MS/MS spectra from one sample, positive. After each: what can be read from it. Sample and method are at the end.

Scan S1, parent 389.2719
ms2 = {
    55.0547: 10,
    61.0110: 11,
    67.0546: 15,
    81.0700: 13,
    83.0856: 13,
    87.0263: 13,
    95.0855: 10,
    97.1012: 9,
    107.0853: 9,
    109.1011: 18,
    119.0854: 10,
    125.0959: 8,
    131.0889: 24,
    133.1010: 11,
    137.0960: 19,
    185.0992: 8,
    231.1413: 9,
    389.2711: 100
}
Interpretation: Formula candidates: C21H41O4S+ (score 0.68, explains 100%). If right, neutral C21H40O4S, [M+H]+. If C21H41O4S+: peaks explained: 231.1413 C12H23O2S+, 185.0992 C10H17OS+, 137.0960 C9H13O+, 133.1010 C10H13+, 131.0889 C7H15S+, 125.0959 C8H13O+, 119.0854 C9H11+, 109.1011 C8H13+, 107.0853 C8H11+, 97.1012 C7H13+, 95.0855 C7H11+, 87.0263 C4H7S+, 83.0856 C6H11+, 81.0700 C6H9+, 67.0546 C5H7+, 61.0110 C2H5S+, 55.0547 C4H7+. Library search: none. Retention 4.8 min.

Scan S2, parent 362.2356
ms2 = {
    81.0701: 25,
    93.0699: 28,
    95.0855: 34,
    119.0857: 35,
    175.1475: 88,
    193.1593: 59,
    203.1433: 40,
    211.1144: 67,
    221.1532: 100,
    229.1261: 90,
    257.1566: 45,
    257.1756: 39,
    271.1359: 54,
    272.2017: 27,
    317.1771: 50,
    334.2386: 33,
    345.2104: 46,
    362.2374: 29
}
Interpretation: Neutral losses: C2H7N to 317.1771. Formula candidates: C18H36NO4S+ (score 0.51, explains 45%). If right, neutral C18H35NO4S, [M+H]+. If C18H36NO4S+: main product ions: 317.1771 C16H29O4S+, 257.1756 C14H25O4+, 257.1566 C14H25O2S+, 229.1261 C12H21O2S+, 193.1593 C13H21O+, 175.1475 C13H19+, 119.0857 C9H11+, 95.0855 C7H11+, 93.0699 C7H9+, 81.0701 C6H9+. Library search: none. Retention 4.9 min.

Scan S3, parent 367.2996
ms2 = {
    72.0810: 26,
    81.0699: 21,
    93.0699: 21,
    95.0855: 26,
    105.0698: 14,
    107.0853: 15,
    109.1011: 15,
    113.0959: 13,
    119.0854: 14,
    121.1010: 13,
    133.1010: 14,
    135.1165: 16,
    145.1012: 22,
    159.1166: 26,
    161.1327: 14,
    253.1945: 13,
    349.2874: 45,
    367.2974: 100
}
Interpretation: Best ion formula, uncertain: C26H39O+. Possibly formed in the source. (p = 0.89). Retention 4.9 min.
Peak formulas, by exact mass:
- 81.0699: C6H9+
- 93.0699: C7H9+
- 95.0855: C7H11+
- 105.0698: C8H9+
- 107.0853: C8H11+
- 109.1011: C8H13+
- 113.0959: C7H13O+
- 119.0854: C9H11+
- 133.1010: C10H13+
- 135.1165: C10H15+
- 145.1012: C11H13+
- 159.1166: C12H15+
- 161.1327: C12H17+
- 253.1945: C19H25+
- 367.2974: C26H39O+ precursor

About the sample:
Source given for the study: environmental samples
Instrument: Q Exactive
Method: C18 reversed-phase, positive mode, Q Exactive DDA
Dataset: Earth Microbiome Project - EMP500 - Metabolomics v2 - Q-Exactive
